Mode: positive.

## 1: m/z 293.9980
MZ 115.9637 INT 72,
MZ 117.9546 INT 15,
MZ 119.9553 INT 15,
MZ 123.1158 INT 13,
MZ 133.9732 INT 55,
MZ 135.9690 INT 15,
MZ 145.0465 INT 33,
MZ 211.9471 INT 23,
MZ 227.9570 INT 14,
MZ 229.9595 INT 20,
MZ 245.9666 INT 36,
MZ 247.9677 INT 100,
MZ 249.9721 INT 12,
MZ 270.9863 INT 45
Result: Likely inorganic or metal-containing ion. Elutes at 747 s.

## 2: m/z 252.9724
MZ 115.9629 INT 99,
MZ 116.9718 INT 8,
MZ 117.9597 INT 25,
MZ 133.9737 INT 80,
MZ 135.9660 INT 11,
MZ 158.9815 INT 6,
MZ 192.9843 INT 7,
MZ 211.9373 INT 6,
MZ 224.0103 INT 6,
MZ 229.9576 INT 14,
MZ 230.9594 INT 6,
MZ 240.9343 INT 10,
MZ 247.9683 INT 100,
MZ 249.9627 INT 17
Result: Likely inorganic or metal-containing ion. Elutes at 750 s.

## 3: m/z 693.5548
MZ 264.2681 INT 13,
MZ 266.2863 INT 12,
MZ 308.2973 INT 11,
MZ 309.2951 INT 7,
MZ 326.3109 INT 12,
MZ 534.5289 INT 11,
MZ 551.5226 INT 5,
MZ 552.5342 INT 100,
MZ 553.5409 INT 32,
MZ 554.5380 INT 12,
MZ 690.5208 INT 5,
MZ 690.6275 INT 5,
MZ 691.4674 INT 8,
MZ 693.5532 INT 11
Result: Ion formula C37H78N2O7P+; adduct and structure open. Elutes at 723 s.

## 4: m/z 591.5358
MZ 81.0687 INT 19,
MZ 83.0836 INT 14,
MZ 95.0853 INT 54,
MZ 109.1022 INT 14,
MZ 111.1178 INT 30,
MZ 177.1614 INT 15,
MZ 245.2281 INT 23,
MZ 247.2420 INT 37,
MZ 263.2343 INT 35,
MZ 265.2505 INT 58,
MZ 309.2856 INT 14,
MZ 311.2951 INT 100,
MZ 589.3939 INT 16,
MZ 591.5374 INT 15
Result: Tentative composition C38H71O4+. A better scan would help confirm this. Elutes at 717 s.

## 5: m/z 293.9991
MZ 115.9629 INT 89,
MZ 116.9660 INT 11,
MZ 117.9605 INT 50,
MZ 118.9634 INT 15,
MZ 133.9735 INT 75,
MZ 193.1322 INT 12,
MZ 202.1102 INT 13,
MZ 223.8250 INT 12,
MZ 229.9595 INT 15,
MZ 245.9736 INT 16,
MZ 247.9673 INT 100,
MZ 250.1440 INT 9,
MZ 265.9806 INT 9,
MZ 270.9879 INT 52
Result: Likely inorganic or metal-containing ion. Elutes at 749 s.

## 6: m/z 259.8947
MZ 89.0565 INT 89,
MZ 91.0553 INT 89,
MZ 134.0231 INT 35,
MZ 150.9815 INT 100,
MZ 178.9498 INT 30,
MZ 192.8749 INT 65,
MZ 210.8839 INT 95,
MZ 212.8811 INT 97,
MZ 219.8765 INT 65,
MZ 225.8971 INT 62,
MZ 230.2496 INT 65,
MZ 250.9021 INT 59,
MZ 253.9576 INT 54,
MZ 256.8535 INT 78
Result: Likely inorganic or metal-containing ion. Elutes at 745 s.

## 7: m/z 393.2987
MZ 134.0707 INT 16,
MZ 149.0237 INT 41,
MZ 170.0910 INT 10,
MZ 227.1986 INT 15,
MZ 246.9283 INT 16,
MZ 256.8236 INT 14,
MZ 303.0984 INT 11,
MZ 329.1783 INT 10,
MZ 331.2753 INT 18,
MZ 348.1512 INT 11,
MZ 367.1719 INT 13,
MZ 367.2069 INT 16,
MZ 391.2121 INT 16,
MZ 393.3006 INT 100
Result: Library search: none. Formula: undetermined. Small ions: 170.0910 C7H12N3O2+, 134.0707 C7H8N3+. Elutes at 694 s.

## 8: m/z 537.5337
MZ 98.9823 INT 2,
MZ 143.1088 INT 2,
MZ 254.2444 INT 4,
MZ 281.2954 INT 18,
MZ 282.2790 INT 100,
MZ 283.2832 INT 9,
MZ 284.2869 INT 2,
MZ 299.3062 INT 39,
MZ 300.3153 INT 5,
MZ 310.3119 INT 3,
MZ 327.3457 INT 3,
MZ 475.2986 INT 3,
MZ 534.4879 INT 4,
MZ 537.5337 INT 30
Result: Tentative composition C34H69N2O2+. A better scan would help confirm this. Elutes at 717 s.

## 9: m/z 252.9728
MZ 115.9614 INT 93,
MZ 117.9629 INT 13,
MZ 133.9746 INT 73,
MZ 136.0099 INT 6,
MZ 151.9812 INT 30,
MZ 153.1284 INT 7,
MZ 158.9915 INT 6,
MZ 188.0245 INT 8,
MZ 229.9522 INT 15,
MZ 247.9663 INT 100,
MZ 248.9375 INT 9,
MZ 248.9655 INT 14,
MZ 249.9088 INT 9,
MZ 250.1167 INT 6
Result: Likely inorganic or metal-containing ion. Elutes at 753 s.

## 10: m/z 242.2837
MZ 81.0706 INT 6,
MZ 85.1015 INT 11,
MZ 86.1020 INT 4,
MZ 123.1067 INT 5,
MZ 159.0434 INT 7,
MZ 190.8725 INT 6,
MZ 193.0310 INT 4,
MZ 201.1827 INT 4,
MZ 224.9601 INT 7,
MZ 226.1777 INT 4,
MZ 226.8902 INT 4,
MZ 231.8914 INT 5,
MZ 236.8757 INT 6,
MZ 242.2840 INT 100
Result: Ion formula C16H36N+; adduct and structure open. Elutes at 739 s.

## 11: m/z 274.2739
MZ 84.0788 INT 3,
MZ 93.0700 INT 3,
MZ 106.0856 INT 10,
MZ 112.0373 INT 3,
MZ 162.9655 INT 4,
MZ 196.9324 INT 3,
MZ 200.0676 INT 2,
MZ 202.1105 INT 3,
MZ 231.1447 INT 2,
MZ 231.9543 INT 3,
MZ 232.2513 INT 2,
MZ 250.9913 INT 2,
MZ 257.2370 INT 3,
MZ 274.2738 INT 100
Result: Ion formula C16H36NO2+; adduct and structure open. Elutes at 693 s.

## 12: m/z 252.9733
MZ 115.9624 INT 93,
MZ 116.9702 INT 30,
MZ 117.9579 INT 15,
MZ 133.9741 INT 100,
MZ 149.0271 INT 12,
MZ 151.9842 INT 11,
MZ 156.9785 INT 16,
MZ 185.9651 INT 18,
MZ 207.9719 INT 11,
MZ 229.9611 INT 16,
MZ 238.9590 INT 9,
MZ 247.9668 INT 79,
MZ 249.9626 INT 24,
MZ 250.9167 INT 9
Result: Likely inorganic or metal-containing ion. Elutes at 750 s.

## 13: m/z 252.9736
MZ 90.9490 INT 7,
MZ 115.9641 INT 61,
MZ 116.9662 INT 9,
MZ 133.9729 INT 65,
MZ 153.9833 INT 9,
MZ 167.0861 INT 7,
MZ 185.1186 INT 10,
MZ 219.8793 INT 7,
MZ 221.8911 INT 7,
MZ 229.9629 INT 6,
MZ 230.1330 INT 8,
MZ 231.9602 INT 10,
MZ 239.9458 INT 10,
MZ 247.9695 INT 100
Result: Likely inorganic or metal-containing ion. Elutes at 749 s.

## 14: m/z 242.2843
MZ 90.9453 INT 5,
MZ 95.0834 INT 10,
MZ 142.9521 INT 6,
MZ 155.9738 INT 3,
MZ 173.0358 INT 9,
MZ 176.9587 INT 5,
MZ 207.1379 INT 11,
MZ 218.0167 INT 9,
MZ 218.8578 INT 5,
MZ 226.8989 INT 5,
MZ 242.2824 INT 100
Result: Tentative composition C16H36N+. Elutes at 741 s.

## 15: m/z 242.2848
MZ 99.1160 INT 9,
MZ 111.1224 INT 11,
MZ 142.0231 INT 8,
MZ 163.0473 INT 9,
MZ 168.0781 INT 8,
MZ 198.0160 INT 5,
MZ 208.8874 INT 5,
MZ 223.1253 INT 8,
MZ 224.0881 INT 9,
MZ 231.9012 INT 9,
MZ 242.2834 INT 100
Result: Tentative composition C16H36N+. A better scan would help confirm this. Elutes at 742 s.

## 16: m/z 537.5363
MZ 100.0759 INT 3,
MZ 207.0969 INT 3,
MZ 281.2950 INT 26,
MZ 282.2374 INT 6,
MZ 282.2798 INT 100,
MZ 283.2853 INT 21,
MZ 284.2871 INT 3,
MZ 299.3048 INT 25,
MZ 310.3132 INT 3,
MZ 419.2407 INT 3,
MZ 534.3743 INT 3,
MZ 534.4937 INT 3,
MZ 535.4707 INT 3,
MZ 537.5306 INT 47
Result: Tentative composition C34H69N2O2+. Elutes at 714 s.

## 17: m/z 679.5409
MZ 95.0852 INT 7 = C7H11+,
MZ 254.2523 INT 5,
MZ 294.2741 INT 4,
MZ 308.2956 INT 4,
MZ 326.3050 INT 11,
MZ 327.3164 INT 5,
MZ 509.5126 INT 4,
MZ 520.5036 INT 14,
MZ 521.5071 INT 5,
MZ 536.5454 INT 8,
MZ 538.5218 INT 100,
MZ 539.5230 INT 39,
MZ 540.5243 INT 7,
MZ 679.5335 INT 5 = precursor
Result: Tentatively the lipid PE-Cer 34:0;O3 (C36H75N2O7P, [M+H]+). Elutes at 697 s.

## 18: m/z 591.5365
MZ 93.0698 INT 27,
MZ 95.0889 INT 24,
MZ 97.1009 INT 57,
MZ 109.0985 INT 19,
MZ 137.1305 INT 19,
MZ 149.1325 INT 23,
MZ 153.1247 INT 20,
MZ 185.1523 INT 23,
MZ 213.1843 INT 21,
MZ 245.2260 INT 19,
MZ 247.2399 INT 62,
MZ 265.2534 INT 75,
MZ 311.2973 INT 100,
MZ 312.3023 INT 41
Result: Tentative composition C38H71O4+. A better scan would help confirm this. Elutes at 716 s.

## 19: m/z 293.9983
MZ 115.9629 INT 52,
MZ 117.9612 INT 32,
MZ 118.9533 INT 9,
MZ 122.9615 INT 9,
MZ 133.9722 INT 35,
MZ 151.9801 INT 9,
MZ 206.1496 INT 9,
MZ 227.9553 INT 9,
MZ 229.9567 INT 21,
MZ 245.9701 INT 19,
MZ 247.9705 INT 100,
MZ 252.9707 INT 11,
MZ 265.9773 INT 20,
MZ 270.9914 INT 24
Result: Likely inorganic or metal-containing ion. Elutes at 748 s.

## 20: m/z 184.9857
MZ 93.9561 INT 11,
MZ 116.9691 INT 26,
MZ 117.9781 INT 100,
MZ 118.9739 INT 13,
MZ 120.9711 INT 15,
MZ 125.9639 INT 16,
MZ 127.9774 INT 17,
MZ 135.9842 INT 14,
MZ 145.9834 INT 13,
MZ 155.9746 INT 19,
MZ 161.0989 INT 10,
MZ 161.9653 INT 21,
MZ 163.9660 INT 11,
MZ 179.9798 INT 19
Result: Likely inorganic or metal-containing ion. Elutes at 750 s.

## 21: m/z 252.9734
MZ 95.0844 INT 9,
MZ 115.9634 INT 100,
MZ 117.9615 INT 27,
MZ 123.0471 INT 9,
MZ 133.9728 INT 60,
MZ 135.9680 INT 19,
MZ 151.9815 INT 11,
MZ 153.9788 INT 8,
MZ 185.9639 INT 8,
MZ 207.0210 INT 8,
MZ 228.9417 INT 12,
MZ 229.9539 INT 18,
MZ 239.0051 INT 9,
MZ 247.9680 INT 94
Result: Likely inorganic or metal-containing ion. Elutes at 751 s.

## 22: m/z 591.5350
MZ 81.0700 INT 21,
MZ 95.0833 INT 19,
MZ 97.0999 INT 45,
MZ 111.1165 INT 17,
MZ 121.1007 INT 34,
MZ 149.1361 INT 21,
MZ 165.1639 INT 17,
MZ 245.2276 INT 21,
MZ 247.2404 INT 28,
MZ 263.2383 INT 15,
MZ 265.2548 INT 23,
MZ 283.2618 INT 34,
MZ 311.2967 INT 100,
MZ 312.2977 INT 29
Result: Tentative composition C38H71O4+. Elutes at 715 s.

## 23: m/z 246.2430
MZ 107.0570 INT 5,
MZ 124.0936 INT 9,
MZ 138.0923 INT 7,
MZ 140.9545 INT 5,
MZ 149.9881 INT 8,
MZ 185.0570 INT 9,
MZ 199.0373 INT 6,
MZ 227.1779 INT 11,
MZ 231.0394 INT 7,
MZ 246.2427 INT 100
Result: Tentative composition C14H32NO2+. A better scan would help confirm this. Elutes at 689 s.

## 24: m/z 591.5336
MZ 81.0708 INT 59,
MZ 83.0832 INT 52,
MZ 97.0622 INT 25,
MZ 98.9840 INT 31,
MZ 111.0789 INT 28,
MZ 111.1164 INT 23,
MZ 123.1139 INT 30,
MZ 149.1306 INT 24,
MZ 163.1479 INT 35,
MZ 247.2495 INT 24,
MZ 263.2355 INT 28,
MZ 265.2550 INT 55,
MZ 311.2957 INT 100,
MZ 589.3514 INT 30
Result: Tentative composition C38H71O4+. Elutes at 711 s.

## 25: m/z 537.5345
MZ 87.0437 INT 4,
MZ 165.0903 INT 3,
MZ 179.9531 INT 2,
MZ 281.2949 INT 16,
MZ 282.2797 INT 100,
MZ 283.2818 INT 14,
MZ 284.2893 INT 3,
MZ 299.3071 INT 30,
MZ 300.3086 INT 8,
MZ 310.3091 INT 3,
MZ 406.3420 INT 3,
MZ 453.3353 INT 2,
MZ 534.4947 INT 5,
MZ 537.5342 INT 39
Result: Tentative composition C34H69N2O2+. A better scan would help confirm this. Elutes at 715 s.

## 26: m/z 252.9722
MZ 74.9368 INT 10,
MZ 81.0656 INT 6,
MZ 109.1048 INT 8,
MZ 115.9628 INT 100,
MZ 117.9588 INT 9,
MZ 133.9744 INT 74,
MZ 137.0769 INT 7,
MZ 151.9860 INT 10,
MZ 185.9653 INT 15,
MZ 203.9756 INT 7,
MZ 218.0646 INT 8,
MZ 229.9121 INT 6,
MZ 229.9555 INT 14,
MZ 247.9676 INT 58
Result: Likely inorganic or metal-containing ion. Elutes at 752 s.

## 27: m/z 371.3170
MZ 83.0460 INT 10,
MZ 101.0585 INT 57 = C5H9O2+,
MZ 111.0417 INT 14,
MZ 129.0538 INT 100 = C6H9O3+,
MZ 147.0645 INT 37 = C6H11O4+,
MZ 162.8958 INT 12,
MZ 164.1532 INT 10,
MZ 181.0637 INT 11,
MZ 205.0157 INT 10,
MZ 301.0639 INT 10,
MZ 311.8879 INT 12,
MZ 361.0117 INT 11,
MZ 369.1496 INT 13,
MZ 369.3445 INT 20
Result: Ion formula C22H43O4+; adduct and structure open. A better scan would help confirm this. Elutes at 688 s.

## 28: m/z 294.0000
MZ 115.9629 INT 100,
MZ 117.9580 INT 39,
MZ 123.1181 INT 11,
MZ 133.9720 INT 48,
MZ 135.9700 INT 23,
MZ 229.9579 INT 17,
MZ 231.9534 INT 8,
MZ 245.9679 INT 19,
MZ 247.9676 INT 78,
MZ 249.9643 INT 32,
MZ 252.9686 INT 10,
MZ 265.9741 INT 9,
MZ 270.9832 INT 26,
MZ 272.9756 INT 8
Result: Likely inorganic or metal-containing ion. Elutes at 750 s.

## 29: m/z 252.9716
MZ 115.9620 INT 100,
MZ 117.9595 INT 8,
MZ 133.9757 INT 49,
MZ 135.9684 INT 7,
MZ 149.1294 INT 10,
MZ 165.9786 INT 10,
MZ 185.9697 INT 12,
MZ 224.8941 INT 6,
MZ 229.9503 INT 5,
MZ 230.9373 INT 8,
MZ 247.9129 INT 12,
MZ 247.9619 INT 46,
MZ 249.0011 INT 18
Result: Likely inorganic or metal-containing ion. Elutes at 747 s.

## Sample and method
Organism: Homo sapiens
Acquired on: maXis
Preparation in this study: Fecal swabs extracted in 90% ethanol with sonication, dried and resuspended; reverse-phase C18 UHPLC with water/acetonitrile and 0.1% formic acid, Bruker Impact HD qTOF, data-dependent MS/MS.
Material: feces (swab extract)
Extract: 90% ethanol
Project: AMG 500 09202016
Keywords: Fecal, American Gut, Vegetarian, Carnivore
